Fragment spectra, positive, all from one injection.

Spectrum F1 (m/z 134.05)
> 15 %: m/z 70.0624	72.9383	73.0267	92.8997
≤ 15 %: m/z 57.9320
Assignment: Likely inorganic or metal-containing ion. This scan alone may not settle the call. Confidence 0.78. Retention time: 2.8 min.

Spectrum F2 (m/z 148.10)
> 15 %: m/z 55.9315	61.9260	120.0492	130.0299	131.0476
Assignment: Likely inorganic or metal-containing ion. This scan alone may not settle the call. Confidence 0.78. Retention time: 2.8 min.

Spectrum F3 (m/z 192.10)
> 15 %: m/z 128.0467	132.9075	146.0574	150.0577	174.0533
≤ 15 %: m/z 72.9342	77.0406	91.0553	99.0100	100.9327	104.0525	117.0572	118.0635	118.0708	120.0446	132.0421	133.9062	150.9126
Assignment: Likely inorganic or metal-containing ion. This scan alone may not settle the call. Confidence 0.78. The spectrum may be mixed. Retention time: 2.8 min.

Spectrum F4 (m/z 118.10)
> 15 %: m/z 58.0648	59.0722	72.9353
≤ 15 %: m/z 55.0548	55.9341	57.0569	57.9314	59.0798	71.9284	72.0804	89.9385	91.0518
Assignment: No annotation. Retention time: 2.8 min.

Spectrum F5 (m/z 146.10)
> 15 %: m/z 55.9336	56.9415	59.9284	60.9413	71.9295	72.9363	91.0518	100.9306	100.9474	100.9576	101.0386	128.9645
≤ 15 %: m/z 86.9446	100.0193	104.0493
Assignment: Likely inorganic or metal-containing ion. Confidence 0.80. Retention time: 2.8 min.

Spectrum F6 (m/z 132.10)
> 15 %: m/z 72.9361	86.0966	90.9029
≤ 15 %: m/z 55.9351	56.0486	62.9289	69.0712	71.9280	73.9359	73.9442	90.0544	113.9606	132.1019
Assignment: Unassigned. The spectrum may be mixed. Retention time: 2.8 min.

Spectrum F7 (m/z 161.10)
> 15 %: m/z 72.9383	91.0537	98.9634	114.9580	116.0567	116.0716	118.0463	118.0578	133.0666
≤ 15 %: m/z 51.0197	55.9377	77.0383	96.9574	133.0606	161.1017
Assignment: Likely inorganic or metal-containing ion. This scan alone may not settle the call. Confidence 0.78. Retention time: 2.8 min.

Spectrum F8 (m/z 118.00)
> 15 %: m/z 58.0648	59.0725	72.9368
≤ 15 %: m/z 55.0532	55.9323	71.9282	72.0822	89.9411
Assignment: Likely inorganic or metal-containing ion. Confidence 0.80. Retention time: 2.8 min.

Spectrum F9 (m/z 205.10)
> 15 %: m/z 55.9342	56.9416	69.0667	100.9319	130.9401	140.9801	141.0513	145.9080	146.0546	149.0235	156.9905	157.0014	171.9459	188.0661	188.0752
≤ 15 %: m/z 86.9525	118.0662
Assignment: Likely inorganic or metal-containing ion. This scan alone may not settle the call. Confidence 0.78. Retention time: 2.8 min.

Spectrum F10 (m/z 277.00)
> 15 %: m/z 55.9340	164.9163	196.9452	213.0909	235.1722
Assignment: Likely inorganic or metal-containing ion. This scan alone may not settle the call. Confidence 0.78. Retention time: 2.8 min.

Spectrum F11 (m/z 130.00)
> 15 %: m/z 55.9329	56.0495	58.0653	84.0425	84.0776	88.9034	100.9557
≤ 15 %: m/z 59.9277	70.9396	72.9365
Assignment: Likely inorganic or metal-containing ion. This scan alone may not settle the call. Confidence 0.78. Retention time: 2.8 min.

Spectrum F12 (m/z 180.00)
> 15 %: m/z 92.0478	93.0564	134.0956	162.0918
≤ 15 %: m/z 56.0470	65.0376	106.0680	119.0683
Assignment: Likely inorganic or metal-containing ion. This scan alone may not settle the call. Confidence 0.78. Retention time: 2.8 min.

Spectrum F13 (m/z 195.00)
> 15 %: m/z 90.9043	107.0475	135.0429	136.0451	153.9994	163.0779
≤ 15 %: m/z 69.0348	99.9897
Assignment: Likely inorganic or metal-containing ion. This scan alone may not settle the call. Confidence 0.78. Retention time: 2.8 min.

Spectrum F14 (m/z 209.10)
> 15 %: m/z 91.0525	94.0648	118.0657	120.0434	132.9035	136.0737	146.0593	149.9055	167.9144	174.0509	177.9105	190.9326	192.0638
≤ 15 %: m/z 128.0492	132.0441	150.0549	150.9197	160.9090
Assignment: Likely inorganic or metal-containing ion. This scan alone may not settle the call. Confidence 0.78. Retention time: 2.8 min.

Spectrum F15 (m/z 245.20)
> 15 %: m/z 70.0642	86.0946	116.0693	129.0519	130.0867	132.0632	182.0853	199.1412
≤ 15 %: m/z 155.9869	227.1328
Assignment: Likely inorganic or metal-containing ion. This scan alone may not settle the call. Confidence 0.78. Retention time: 2.8 min.

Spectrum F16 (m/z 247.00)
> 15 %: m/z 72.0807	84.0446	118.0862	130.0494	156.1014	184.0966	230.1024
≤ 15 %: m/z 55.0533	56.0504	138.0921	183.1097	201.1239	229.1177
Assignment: Likely inorganic or metal-containing ion. This scan alone may not settle the call. Confidence 0.78. Retention time: 2.8 min.

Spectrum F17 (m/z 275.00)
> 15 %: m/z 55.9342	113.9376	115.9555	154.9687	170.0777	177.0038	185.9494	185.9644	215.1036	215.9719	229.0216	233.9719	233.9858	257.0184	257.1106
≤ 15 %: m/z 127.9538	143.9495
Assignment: Likely inorganic or metal-containing ion. This scan alone may not settle the call. Confidence 0.78. Retention time: 2.8 min.

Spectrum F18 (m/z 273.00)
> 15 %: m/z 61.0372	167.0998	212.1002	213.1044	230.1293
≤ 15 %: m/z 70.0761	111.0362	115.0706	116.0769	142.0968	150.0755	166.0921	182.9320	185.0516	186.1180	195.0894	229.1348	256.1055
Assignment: Likely inorganic or metal-containing ion. This scan alone may not settle the call. Confidence 0.78. The spectrum may be mixed. Retention time: 2.8 min.

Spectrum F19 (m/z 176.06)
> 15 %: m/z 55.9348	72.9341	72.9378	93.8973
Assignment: Likely inorganic or metal-containing ion. This scan alone may not settle the call. Confidence 0.78. Retention time: 2.8 min.

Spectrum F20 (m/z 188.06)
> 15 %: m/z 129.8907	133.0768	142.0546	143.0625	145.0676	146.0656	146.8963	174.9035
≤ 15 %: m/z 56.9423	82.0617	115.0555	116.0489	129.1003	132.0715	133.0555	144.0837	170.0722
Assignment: Likely inorganic or metal-containing ion. This scan alone may not settle the call. Confidence 0.78. Retention time: 2.8 min.

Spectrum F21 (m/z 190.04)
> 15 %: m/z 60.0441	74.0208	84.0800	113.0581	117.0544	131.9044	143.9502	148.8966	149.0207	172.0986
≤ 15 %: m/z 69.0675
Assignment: Likely inorganic or metal-containing ion. This scan alone may not settle the call. Confidence 0.78. Retention time: 2.8 min.

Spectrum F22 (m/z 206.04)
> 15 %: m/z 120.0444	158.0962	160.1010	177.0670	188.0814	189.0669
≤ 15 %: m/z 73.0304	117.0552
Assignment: Likely inorganic or metal-containing ion. This scan alone may not settle the call. Confidence 0.78. Retention time: 2.8 min.

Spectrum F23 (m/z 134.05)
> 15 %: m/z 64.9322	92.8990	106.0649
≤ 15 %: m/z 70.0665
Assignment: Likely inorganic or metal-containing ion. This scan alone may not settle the call. Confidence 0.78. Retention time: 2.8 min.

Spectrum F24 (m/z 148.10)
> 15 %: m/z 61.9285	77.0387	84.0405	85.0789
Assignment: Likely inorganic or metal-containing ion. This scan alone may not settle the call. Confidence 0.75. Retention time: 2.8 min.

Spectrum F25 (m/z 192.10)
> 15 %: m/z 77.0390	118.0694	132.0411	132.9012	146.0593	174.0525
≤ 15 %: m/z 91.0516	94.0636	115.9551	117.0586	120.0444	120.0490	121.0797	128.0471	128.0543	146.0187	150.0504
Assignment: Likely inorganic or metal-containing ion. This scan alone may not settle the call. Confidence 0.78. The spectrum may be mixed. Retention time: 2.8 min.

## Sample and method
Species: Mus musculus
MS platform: ABI Sciex 5600 TripleTOF
Run details: treatment: none (chow diet); genotype: wild type; material: serum; chromatography: Reversed phase; ACQUITY UPLC BEH C18 (100 x 2.1mm,1.7um)
Data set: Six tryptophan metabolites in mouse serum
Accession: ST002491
